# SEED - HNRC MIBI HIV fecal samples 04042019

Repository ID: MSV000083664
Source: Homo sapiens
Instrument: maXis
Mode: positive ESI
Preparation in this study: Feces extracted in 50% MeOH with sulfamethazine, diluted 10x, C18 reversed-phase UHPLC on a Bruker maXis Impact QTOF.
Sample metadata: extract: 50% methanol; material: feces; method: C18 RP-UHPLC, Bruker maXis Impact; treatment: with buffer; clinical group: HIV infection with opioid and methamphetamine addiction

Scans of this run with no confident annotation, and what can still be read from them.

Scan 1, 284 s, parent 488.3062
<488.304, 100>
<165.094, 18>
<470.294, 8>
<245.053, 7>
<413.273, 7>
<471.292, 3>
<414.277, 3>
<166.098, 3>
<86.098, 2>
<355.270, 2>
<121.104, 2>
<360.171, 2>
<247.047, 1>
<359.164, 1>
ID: Mass differences fit H2O to 470.294, C2H5NO2 to 413.273. No formula scored well. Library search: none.

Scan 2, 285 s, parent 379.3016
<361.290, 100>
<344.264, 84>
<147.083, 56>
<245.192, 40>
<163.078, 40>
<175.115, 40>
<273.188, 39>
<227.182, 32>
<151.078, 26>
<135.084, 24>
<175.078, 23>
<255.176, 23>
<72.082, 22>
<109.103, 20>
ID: Mass differences fit H2O to 361.290, H2O + NH3 to 344.264. No formula scored well. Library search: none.

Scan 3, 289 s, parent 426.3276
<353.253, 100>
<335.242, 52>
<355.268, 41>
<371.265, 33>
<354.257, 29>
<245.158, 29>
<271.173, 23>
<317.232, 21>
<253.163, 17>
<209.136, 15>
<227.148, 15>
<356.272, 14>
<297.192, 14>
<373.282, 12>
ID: No formula scored well. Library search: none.

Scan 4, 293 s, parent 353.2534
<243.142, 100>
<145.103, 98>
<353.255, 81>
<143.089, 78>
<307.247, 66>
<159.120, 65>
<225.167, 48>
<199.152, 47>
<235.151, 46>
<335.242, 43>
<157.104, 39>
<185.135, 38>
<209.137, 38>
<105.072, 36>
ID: Mass differences fit H2O to 335.242, CH2O2 to 307.247. No formula scored well. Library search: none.

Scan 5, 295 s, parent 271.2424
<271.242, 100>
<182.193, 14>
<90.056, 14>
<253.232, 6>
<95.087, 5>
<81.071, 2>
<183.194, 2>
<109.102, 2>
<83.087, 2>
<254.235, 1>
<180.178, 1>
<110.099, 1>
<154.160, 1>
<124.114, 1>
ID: Mass differences fit H2O to 253.232. Small ions: 109.102 C8H13+, 95.087 C7H11+, 81.071 C6H9+. No formula scored well. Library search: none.

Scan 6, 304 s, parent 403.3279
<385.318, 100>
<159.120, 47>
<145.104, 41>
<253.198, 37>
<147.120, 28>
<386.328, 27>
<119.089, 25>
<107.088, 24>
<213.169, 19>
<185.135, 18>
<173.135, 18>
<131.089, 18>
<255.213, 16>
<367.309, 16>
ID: Mass differences fit H2O to 385.318, 2 H2O to 367.309. No formula scored well. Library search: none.

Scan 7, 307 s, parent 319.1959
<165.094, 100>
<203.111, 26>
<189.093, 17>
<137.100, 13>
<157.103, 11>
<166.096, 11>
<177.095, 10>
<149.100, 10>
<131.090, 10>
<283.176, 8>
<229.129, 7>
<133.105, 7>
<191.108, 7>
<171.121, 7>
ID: Candidate ion formulas, none certain: C16H31O4S+, score 0.63. Top candidate: [M+H]+ of C16H30O4S. Under C16H31O4S+: fragments: 283.176 C16H27O2S+, 203.111 C10H19O2S+, 177.095 C8H17O2S+, 171.121 C10H19S+, 165.094 C7H17O2S+, 157.103 C12H13+, 149.100 C7H17OS+, 133.105 C7H17S+, 131.090 C7H15S+. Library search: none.

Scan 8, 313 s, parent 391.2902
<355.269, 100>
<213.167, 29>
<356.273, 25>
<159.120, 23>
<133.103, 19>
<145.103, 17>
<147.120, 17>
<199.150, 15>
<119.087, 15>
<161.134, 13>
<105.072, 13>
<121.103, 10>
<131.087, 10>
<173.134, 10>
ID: Mass differences fit 2 H2O to 355.269. Small ions: 173.134 C13H17+, 133.103 C10H13+, 131.087 C10H11+, 119.087 C9H11+. Candidate ion formulas, none certain: C21H43O4S+, score 0.11. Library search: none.

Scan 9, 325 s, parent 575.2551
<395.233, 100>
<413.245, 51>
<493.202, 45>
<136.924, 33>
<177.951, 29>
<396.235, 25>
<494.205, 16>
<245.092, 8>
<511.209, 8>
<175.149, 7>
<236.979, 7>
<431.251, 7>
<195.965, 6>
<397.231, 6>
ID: [M+H]+ of C33H35FN2O6; best candidate, uncertain: para-Hydroxyatorvastatin, CC(C)c1c(C(=O)Nc2ccc(O)cc2)c(-c2ccccc2)c(-c2ccc(F)cc2)n1CCC(O)CC(O)CC(=O)O. A better scan would help confirm this. (p = 0.58).
Chance of each structure for C33H35FN2O6 [M+H]+: para-Hydroxyatorvastatin, CC(C)c1c(C(=O)Nc2ccc(O)cc2)c(-c2ccccc2)c(-c2ccc(F)cc2)n1CCC(O)CC(O)CC(=O)O, p=0.58; ortho-Hydroxyatorvastatin, CC(C)c1c(C(=O)Nc2ccccc2O)c(-c2ccccc2)c(-c2ccc(F)cc2)n1CCC(O)CC(O)CC(=O)O, p=0.07; not listed, p=0.35
Assigned peaks: 511.209 = C31H28FN2O4+ (loss of C2H8O2); 245.092 = C13H13N2O3+

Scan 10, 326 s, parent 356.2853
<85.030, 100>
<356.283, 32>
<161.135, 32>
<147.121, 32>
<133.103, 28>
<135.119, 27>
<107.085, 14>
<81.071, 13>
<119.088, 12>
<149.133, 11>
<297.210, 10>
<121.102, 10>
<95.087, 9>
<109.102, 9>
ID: Mass differences fit C3H9N to 297.210. Small ions: 149.133 C11H17+, 133.103 C10H13+, 121.102 C9H13+, 109.102 C8H13+, 85.030 C4H5O2+, 81.071 C6H9+. No formula scored well. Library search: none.

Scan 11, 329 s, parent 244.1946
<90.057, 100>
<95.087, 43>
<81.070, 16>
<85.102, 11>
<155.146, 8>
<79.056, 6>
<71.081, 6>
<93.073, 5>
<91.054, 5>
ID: No formula scored well. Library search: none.

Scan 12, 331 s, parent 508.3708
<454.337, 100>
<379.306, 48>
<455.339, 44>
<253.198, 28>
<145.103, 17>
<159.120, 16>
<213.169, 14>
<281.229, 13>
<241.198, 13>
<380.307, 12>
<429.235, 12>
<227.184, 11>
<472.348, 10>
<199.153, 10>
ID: Mass differences fit 2 H2O to 472.348, 3 H2O to 454.337. No formula scored well. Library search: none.

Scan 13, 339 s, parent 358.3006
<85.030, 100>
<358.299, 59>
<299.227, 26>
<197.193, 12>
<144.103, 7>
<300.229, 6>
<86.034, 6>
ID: Mass differences fit C3H9N to 299.227. Small ions: 144.103 C7H14NO2+. No formula scored well. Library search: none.

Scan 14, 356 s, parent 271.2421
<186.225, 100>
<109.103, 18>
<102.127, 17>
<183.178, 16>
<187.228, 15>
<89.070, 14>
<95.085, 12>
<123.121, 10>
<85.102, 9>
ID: Tentative composition C20H31+. Possibly formed in the source.

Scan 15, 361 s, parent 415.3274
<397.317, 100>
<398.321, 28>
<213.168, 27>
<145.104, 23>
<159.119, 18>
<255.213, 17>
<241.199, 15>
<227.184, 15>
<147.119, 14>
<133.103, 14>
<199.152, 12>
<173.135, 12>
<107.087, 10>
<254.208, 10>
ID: Mass differences fit H2O to 397.317. Small ions: 107.087 C8H11+. Candidate ion formulas, none certain: C24H47O3S+, score 0.09. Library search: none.
